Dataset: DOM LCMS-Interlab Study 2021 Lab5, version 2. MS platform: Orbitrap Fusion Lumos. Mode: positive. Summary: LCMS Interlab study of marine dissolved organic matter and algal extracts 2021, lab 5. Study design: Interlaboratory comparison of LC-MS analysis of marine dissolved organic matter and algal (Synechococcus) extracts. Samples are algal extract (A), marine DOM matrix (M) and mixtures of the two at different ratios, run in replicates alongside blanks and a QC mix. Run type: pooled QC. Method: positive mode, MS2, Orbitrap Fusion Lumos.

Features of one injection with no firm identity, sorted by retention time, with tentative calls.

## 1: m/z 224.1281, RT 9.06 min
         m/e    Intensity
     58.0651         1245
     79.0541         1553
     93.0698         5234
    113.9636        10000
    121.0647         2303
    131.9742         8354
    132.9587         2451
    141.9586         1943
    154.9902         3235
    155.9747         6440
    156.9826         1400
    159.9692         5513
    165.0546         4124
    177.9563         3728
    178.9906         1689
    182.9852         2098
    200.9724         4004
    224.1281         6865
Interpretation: Ion formula probably C12H18NO3+. This scan alone may not settle the call. Much of the strong signal is not assigned to this ion.

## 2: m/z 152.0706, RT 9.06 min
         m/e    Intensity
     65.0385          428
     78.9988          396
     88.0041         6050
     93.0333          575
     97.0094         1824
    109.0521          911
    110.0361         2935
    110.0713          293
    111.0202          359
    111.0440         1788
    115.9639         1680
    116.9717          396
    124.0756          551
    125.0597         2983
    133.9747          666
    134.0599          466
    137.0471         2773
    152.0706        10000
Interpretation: Composition C8H10NO2+; not identified further.
Assigned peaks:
- 152.0706: C8H10NO2+ (precursor)
- 137.0471: C7H7NO2+•
- 134.0599: C8H8NO+ (H2O lost)
- 125.0597: C7H9O2+ (HCN lost)
- 124.0756: C7H10NO+ (CO lost)
- 111.0440: C6H7O2+ (C2H3N lost)
- 110.0361: C6H6O2+•
- 109.0521: C6H7NO+•
- 93.0333: C6H5O+ (C2H5NO lost)
- 65.0385: C5H5+ (C3H5NO2 lost)

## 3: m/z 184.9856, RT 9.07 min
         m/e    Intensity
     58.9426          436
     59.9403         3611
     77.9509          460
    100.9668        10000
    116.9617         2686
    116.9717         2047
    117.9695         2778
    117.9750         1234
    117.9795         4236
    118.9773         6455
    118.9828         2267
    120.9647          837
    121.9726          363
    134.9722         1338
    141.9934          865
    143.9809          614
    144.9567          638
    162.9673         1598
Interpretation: Reads as inorganic or metal-containing ion.

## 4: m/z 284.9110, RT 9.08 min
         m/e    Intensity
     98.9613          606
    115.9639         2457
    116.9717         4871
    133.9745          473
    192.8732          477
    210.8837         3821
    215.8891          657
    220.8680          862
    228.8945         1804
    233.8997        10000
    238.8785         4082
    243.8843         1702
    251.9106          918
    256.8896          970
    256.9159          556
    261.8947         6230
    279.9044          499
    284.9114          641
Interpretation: Reads as inorganic or metal-containing ion.

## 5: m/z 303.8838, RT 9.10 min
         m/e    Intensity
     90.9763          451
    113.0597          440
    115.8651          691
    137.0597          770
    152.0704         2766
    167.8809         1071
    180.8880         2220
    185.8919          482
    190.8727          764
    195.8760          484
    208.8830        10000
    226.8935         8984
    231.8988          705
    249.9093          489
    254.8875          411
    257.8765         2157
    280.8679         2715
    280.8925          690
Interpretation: Reads as inorganic or metal-containing ion.

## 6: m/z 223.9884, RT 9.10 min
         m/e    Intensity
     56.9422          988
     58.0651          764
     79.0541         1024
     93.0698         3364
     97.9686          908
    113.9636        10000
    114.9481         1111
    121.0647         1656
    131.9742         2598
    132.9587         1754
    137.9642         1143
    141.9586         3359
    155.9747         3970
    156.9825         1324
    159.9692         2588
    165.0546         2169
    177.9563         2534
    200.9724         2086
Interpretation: Reads as inorganic or metal-containing ion.

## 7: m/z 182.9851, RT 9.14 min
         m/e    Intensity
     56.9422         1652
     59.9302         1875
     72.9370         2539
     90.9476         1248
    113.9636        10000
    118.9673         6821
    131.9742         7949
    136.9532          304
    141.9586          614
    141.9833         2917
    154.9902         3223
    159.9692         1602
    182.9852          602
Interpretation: Reads as inorganic or metal-containing ion.

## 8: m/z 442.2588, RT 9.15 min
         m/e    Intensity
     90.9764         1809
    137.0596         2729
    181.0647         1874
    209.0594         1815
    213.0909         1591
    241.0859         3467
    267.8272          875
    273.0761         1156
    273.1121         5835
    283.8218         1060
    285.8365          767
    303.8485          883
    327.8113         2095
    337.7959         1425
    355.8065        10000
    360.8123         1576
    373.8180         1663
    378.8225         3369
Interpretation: Low-mass fragments fit 137.0596 C8H9O2+.

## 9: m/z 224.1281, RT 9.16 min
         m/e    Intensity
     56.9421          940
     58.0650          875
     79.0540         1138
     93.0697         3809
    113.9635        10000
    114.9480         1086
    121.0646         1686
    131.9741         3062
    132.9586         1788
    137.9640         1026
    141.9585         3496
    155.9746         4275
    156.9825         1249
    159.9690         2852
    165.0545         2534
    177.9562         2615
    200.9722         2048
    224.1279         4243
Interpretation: Ion formula probably C12H18NO3+. Much of the strong signal is not assigned to this ion.

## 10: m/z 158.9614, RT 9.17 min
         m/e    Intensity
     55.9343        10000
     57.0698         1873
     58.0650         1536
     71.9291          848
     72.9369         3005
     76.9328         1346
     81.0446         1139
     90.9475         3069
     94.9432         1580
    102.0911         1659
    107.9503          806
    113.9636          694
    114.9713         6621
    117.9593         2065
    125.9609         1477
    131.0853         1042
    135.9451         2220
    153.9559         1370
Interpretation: Reads as inorganic or metal-containing ion.

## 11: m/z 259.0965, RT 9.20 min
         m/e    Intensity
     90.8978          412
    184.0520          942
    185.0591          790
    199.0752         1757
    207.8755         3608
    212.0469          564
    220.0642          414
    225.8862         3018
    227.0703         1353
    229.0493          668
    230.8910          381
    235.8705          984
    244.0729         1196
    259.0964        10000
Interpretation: C15H15O4+; most likely C15H14O4 as [M+H]+. No structure assigned.

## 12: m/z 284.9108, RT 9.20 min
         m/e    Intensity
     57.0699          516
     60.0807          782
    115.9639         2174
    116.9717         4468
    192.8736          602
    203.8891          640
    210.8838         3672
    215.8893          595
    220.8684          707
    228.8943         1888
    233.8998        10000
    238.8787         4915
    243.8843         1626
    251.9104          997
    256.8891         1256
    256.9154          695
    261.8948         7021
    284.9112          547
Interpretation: Reads as inorganic or metal-containing ion.

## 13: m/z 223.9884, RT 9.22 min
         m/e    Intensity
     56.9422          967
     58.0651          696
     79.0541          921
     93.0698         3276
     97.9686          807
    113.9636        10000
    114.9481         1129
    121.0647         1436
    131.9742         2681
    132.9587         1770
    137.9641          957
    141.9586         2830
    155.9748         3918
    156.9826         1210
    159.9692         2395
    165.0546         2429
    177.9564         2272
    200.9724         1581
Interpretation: Reads as inorganic or metal-containing ion.

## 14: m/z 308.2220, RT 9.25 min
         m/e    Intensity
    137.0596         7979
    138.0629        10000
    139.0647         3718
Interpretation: Composition C18H30NO3+; not identified further. Much of the strong signal is not assigned to this ion.

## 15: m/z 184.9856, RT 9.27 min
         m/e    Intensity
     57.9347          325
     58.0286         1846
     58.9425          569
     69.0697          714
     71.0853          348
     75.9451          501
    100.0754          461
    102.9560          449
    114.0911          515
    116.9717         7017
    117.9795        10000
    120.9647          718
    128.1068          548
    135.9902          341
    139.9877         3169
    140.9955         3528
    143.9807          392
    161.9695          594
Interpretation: Reads as inorganic or metal-containing ion.

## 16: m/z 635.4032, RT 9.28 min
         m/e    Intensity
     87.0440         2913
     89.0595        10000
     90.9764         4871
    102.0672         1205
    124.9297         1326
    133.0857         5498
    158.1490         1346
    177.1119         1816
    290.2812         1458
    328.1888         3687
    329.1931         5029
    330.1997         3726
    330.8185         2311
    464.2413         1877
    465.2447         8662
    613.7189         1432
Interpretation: Low-mass fragments fit 133.0857 C6H13O3+, 89.0595 C4H9O2+, 87.0440 C4H7O2+.

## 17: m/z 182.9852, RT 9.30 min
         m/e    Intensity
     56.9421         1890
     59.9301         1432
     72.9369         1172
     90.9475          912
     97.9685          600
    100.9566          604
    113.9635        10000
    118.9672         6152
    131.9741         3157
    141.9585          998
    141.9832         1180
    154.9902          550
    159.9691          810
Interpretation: Reads as iron adduct ion (FeC5H7N2O2+).

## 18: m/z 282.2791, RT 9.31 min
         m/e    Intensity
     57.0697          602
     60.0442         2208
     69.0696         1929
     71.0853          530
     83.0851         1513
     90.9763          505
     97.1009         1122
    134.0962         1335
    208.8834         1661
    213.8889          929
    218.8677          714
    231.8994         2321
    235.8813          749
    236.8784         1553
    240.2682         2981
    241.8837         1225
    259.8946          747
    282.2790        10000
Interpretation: Composition C18H36NO+; not identified further.

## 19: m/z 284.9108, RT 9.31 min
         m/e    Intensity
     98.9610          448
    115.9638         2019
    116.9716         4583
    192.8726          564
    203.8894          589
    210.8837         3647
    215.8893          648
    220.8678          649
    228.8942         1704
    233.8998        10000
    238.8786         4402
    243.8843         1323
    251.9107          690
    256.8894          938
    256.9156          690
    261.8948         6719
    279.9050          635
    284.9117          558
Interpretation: Reads as inorganic or metal-containing ion.

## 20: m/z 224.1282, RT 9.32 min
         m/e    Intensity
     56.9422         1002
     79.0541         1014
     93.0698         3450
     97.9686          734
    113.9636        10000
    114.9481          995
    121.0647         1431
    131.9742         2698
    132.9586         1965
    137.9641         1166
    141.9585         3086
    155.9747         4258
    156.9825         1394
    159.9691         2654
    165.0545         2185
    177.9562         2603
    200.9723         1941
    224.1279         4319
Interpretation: Ion formula probably C12H18NO3+. This scan alone may not settle the call. Much of the strong signal is not assigned to this ion.

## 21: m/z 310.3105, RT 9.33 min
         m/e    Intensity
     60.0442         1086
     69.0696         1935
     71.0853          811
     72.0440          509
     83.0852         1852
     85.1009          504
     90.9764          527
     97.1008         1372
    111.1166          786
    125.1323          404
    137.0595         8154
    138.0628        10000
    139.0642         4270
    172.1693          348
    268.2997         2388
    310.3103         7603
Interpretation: Composition C20H40NO+; not identified further. This scan alone may not settle the call. Much of the strong signal is not assigned to this ion.

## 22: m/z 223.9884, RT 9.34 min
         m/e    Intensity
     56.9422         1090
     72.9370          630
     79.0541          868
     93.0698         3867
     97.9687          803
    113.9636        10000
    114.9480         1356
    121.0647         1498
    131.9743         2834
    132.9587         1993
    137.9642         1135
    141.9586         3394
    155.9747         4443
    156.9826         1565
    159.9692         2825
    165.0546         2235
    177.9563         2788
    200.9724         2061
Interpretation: Reads as inorganic or metal-containing ion.

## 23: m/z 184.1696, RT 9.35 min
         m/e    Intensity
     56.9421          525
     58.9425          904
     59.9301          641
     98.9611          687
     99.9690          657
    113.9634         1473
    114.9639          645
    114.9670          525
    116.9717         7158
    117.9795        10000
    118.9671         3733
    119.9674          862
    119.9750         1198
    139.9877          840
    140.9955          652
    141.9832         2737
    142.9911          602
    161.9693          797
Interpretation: Composition C11H22NO+; not identified further. This scan alone may not settle the call. Much of the strong signal is not assigned to this ion.

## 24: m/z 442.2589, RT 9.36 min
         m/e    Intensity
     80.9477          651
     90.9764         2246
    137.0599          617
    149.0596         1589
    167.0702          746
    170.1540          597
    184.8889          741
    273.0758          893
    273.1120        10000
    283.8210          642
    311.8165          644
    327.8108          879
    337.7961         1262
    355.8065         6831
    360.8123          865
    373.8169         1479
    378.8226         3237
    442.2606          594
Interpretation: Composition C26H36NO5+; not identified further. This scan alone may not settle the call. Much of the strong signal is not assigned to this ion.

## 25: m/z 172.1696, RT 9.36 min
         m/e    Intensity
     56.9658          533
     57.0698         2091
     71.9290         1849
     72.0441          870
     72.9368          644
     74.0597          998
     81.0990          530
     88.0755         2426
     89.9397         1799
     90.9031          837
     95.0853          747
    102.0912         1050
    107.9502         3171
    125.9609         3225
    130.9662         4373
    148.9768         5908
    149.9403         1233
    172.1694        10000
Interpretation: C10H22NO+; most likely C10H21NO as [M+H]+. No structure assigned. Much of the strong signal is not assigned to this ion.
